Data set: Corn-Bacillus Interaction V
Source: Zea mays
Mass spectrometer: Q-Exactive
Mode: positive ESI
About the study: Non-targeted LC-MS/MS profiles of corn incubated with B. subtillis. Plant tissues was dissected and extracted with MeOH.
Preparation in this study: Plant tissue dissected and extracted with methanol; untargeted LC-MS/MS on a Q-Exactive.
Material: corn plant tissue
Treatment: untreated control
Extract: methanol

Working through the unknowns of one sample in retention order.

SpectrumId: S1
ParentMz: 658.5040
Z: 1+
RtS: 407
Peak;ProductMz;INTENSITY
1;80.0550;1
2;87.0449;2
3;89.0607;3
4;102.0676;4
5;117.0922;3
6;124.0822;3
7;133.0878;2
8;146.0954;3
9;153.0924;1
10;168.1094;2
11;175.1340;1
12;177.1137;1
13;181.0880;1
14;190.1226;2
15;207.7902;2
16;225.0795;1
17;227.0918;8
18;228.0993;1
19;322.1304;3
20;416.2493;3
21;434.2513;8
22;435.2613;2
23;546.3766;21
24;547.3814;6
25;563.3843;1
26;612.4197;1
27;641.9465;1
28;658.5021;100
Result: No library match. Formula: undetermined.

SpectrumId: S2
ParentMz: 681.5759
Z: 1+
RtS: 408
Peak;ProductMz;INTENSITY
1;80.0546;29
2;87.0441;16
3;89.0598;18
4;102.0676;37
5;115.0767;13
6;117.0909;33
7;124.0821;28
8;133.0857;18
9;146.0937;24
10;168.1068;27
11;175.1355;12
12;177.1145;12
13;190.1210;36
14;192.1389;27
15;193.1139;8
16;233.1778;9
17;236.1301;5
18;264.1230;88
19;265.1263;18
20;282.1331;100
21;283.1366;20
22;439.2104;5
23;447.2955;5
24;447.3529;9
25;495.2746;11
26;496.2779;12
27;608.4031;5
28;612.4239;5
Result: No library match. Formula: undetermined.

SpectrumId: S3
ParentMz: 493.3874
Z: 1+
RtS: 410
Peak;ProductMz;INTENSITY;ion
1;116.0347;3;
2;130.0038;3;
3;133.0875;4;
4;239.2468;3;
5;268.1327;3;
6;269.1403;6;
7;381.2621;31;C20H38NaO5+ (C8H16 lost)
8;417.3333;3;C25H46NaO3+ (C3H8O2 lost)
9;493.3868;100;C28H54NaO5+ precursor
Result: Tentative composition C28H54NaO5+. This scan alone may not settle the call. (p = 0.81).
Candidates for C28H54O5 [M+Na]+, with the chance of each: hexadecyl 2-(2-octan-4-yloxy-2-oxoethoxy)acetate, CCCCCCCCCCCCCCCCOC(=O)COCC(=O)OC(CCC)CCCC 0.10; not listed 0.90

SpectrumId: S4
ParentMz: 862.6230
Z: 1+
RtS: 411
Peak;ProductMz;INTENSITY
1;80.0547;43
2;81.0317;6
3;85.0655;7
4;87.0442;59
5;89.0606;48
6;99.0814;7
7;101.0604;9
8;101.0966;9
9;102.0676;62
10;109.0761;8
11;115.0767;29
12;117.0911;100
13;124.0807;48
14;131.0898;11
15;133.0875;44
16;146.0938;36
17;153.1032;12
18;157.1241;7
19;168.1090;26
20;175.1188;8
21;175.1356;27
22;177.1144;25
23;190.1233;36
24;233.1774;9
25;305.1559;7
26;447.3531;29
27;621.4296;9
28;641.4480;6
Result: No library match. Formula: undetermined.

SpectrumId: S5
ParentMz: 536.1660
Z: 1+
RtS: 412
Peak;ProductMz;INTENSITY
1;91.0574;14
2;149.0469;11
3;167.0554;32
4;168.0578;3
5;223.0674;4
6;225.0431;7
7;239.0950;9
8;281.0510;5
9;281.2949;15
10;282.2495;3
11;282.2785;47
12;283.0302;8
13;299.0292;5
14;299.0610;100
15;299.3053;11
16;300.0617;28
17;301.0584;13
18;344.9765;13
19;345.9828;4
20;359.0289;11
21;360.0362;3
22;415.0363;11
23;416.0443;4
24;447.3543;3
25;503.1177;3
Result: Reads as siloxane background ion. (p = 0.95)

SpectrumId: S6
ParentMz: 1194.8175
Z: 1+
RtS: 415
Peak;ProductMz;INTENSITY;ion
1;83.0493;10;C5H7O+
2;107.0492;20;C7H7O+ hydroxybenzyl
3;149.0597;11;C9H9O2+
4;163.1118;38;C11H15O+
5;164.1153;4;
6;203.1431;5;C14H19O+
7;205.1225;11;C13H17O2+
8;219.1745;100;C15H23O+ (*Cc1cc(C(C)(C)C)c(O)c(C(C)(C)C)c1)
9;220.1779;15;
10;259.1690;16;C17H23O2+
11;260.1722;7;
12;415.1752;10;C23H27O7+
13;471.2363;3;
14;563.2277;57;
15;564.2307;18;
16;619.2905;28;
17;620.2932;10;
18;675.3527;25;C40H51O9+
19;676.3569;11;
20;729.2901;18;C41H45O12+
21;730.2920;9;
22;731.4156;20;C44H59O9+
23;732.4176;9;
24;785.3532;8;C45H53O12+
25;786.3569;5;
26;787.4772;5;C48H67O9+
27;788.4841;4;
28;843.5411;3;
Result: [M+NH4]+ of C73H108O12, probably Antioxidant 1010, CC(C)(C)c1cc(CCC(=O)OCC(COC(=O)CCc2cc(C(C)(C)C)c(O)c(C(C)(C)C)c2)(COC(=O)CCc2cc(C(C)(C)C)c(O)c(C(C)(C)C)c2)COC(=O)CCc2cc(C(C)(C)C)c(O)c(C(C)(C)C)c2)cc(C(C)(C)C)c1O. (p = 0.83).
Candidates for C73H108O12 [M+NH4]+, with the chance of each: Antioxidant 1010, CC(C)(C)c1cc(CCC(=O)OCC(COC(=O)CCc2cc(C(C)(C)C)c(O)c(C(C)(C)C)c2)(COC(=O)CCc2cc(C(C)(C)C)c(O)c(C(C)(C)C)c2)COC(=O)CCc2cc(C(C)(C)C)c(O)c(C(C)(C)C)c2)cc(C(C)(C)C)c1O 0.83; not listed 0.17

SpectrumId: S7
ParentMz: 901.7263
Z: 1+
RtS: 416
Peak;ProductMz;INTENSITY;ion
1;79.0551;7;C6H7+
2;80.0553;5;
3;81.0701;25;C6H9+
4;83.0863;5;C6H11+
5;87.0442;8;C4H7O2+
6;89.0597;10;
7;93.0699;10;C7H9+
8;95.0856;16;C7H11+
9;97.1023;5;
10;102.0676;10;
11;107.0867;6;
12;109.1014;10;C8H13+
13;115.0766;5;
14;117.0911;15;C6H13O2+
15;121.1026;6;
16;123.1181;5;
17;124.0821;8;
18;133.0875;7;
19;135.1181;5;
20;146.0953;7;
21;175.1351;7;
22;190.1223;6;
23;226.9553;5;
24;599.5097;8;
25;621.4890;16;C41H65O4+
26;622.5037;6;
27;623.5097;6;
28;901.7246;100;C59H97O6+ precursor
Result: Tentative composition C59H97O6+. This scan alone may not settle the call. (p = 0.81)
